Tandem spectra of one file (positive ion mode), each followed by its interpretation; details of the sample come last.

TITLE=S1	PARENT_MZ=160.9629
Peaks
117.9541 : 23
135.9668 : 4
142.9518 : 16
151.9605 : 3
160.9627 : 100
Reads as inorganic or metal-containing ion. A better scan would help confirm this. Confidence 0.76. RT 6.2 min.

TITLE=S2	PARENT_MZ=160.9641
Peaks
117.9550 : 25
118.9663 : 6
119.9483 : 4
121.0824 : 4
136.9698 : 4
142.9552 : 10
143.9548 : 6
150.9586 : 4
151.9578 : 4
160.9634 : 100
Reads as inorganic or metal-containing ion. Confidence 0.80. RT 6.2 min.

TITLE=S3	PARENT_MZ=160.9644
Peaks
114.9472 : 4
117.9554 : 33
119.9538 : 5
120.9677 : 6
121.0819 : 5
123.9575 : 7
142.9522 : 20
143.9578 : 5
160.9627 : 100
Reads as inorganic or metal-containing ion. A better scan would help confirm this. Confidence 0.78. RT 6.3 min.

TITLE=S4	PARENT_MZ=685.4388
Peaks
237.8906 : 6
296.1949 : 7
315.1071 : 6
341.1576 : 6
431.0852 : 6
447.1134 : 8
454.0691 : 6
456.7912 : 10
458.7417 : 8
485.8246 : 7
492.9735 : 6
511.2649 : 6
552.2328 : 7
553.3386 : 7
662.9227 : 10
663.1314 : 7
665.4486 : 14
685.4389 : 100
Ion formula C42H63NaO4P+; adduct and structure open. Another ion of the same compound would help confirm this. RT 6.3 min.

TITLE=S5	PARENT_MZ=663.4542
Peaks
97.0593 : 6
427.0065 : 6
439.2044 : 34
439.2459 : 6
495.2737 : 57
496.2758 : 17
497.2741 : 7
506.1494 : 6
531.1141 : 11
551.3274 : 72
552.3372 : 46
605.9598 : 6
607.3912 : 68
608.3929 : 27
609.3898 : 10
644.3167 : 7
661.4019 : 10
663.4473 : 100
Tentatively Tris(2,4-di-tert-butylphenyl)phosphate, CC(C)(C)c1ccc(OP(=O)(Oc2ccc(C(C)(C)C)cc2C(C)(C)C)Oc2ccc(C(C)(C)C)cc2C(C)(C)C)c(C(C)(C)C)c1 or a related isomer (C42H63O4P, [M+H]+). A better scan would help confirm this. Confidence 0.53. RT 6.3 min.
Peak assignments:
- m/z 663.4473 C42H64O4P+ precursor
- m/z 607.3912 C38H56O4P+ (C4H8 lost)
- m/z 551.3274 C34H48O4P+
- m/z 497.2741 C30H42O4P+
- m/z 439.2044 C26H32O4P+
Candidates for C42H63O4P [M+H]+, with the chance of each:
- Tris(2,4-di-tert-butylphenyl)phosphate, CC(C)(C)c1ccc(OP(=O)(Oc2ccc(C(C)(C)C)cc2C(C)(C)C)Oc2ccc(C(C)(C)C)cc2C(C)(C)C)c(C(C)(C)C)c1 (0.46)
- tris(2,6-ditert-butylphenyl) phosphate, CC(C)(C)c1cccc(C(C)(C)C)c1OP(=O)(Oc1c(C(C)(C)C)cccc1C(C)(C)C)Oc1c(C(C)(C)C)cccc1C(C)(C)C (0.05)
- not listed (0.49)

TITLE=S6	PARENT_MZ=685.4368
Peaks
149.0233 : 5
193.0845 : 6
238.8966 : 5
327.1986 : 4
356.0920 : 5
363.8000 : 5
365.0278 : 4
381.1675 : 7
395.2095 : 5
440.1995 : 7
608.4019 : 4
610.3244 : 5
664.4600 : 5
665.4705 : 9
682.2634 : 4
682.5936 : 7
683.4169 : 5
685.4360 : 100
Ion formula C42H63NaO4P+; adduct and structure open. Another ion of the same compound would help confirm this. RT 6.3 min.

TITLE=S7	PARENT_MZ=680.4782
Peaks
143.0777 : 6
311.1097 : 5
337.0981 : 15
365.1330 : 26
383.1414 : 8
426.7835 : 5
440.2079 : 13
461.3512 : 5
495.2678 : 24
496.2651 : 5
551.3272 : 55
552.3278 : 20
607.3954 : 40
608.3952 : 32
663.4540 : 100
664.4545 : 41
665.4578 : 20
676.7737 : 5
[M+NH4]+ of C42H63O4P, probably Tris(2,4-di-tert-butylphenyl)phosphate, CC(C)(C)c1ccc(OP(=O)(Oc2ccc(C(C)(C)C)cc2C(C)(C)C)Oc2ccc(C(C)(C)C)cc2C(C)(C)C)c(C(C)(C)C)c1. Class: Organic phosphoric acids and derivatives. A better scan would help confirm this. Confidence 0.73. RT 6.3 min.
Peak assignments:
- m/z 663.4540 C42H64O4P+ (NH3 lost)
- m/z 551.3272 C34H48O4P+
- m/z 495.2678 C30H40O4P+
- m/z 383.1414 C22H24O4P+
Candidates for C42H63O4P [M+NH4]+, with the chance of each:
- Tris(2,4-di-tert-butylphenyl)phosphate, CC(C)(C)c1ccc(OP(=O)(Oc2ccc(C(C)(C)C)cc2C(C)(C)C)Oc2ccc(C(C)(C)C)cc2C(C)(C)C)c(C(C)(C)C)c1 (0.73)
- not listed (0.27)

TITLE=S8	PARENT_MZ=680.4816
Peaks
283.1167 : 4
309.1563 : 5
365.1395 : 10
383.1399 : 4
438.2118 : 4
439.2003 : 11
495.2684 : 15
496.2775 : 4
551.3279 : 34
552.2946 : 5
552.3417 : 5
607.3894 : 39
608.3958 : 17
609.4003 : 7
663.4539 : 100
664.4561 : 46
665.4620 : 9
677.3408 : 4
Tentatively Tris(2,4-di-tert-butylphenyl)phosphate, CC(C)(C)c1ccc(OP(=O)(Oc2ccc(C(C)(C)C)cc2C(C)(C)C)Oc2ccc(C(C)(C)C)cc2C(C)(C)C)c(C(C)(C)C)c1 (C42H63O4P, [M+NH4]+). Confidence 0.63. RT 6.3 min.
Peak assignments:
- m/z 663.4539 C42H64O4P+ (NH3 lost)
- m/z 607.3894 C38H56O4P+ (C4H11N lost)
- m/z 551.3279 C34H48O4P+
- m/z 495.2684 C30H40O4P+
- m/z 439.2003 C26H32O4P+
- m/z 383.1399 C22H24O4P+
Candidates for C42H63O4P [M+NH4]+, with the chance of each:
- Tris(2,4-di-tert-butylphenyl)phosphate, CC(C)(C)c1ccc(OP(=O)(Oc2ccc(C(C)(C)C)cc2C(C)(C)C)Oc2ccc(C(C)(C)C)cc2C(C)(C)C)c(C(C)(C)C)c1 (0.63)
- not listed (0.37)

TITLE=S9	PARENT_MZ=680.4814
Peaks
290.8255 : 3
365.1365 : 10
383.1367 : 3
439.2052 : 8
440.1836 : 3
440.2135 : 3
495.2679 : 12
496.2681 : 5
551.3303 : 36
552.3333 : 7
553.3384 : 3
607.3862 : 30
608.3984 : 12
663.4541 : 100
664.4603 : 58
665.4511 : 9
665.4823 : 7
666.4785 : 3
Tentatively Tris(2,4-di-tert-butylphenyl)phosphate, CC(C)(C)c1ccc(OP(=O)(Oc2ccc(C(C)(C)C)cc2C(C)(C)C)Oc2ccc(C(C)(C)C)cc2C(C)(C)C)c(C(C)(C)C)c1 (C42H63O4P, [M+NH4]+). Confidence 0.64. RT 6.3 min.
Peak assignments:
- m/z 663.4541 C42H64O4P+ (NH3 lost)
- m/z 607.3862 C38H56O4P+ (C4H11N lost)
- m/z 551.3303 C34H48O4P+
- m/z 495.2679 C30H40O4P+
- m/z 439.2052 C26H32O4P+
Candidates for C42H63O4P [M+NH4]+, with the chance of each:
- Tris(2,4-di-tert-butylphenyl)phosphate, CC(C)(C)c1ccc(OP(=O)(Oc2ccc(C(C)(C)C)cc2C(C)(C)C)Oc2ccc(C(C)(C)C)cc2C(C)(C)C)c(C(C)(C)C)c1 (0.64)
- not listed (0.36)

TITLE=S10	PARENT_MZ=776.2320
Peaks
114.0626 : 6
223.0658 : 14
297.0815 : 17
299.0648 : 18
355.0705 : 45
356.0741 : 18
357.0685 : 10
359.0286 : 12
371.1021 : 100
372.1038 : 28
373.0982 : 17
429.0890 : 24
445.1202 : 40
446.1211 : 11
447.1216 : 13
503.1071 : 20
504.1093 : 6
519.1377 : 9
Reads as siloxane background ion. A better scan would help confirm this. Confidence 0.93. RT 6.4 min.

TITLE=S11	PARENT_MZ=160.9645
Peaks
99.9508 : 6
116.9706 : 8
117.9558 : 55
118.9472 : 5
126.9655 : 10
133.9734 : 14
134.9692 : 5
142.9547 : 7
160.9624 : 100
Reads as inorganic or metal-containing ion. Confidence 0.80. RT 6.5 min.

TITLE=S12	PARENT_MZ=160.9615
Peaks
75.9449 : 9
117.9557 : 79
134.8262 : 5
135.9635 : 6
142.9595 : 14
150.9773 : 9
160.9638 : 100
Reads as inorganic or metal-containing ion. A better scan would help confirm this. Confidence 0.75. RT 6.5 min.

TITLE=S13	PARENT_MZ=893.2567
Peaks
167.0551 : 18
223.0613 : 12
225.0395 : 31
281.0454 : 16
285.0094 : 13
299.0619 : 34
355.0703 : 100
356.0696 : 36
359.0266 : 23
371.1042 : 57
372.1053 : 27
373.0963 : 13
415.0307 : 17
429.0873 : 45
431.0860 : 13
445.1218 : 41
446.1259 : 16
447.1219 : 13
Reads as siloxane background ion. A better scan would help confirm this. Confidence 0.93. RT 6.8 min.

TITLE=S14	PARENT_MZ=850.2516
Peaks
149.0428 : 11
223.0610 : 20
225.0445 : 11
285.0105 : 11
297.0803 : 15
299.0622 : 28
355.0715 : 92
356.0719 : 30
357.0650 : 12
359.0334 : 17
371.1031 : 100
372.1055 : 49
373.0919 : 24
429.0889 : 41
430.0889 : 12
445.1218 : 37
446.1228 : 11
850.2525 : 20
Reads as siloxane background ion. Confidence 0.95. RT 6.8 min.

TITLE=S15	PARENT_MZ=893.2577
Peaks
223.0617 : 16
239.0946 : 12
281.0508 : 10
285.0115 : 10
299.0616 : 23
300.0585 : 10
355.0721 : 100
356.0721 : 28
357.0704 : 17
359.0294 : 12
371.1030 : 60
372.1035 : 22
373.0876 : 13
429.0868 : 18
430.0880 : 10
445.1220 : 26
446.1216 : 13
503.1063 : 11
Reads as siloxane background ion. A better scan would help confirm this. Confidence 0.93. RT 6.8 min.

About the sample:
Organism: Homo sapiens
MS platform: maXis
Study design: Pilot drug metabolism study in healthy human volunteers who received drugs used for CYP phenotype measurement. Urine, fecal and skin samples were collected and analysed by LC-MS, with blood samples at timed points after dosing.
Clinical group: healthy
Material: urine
Study: DrugMetabolism
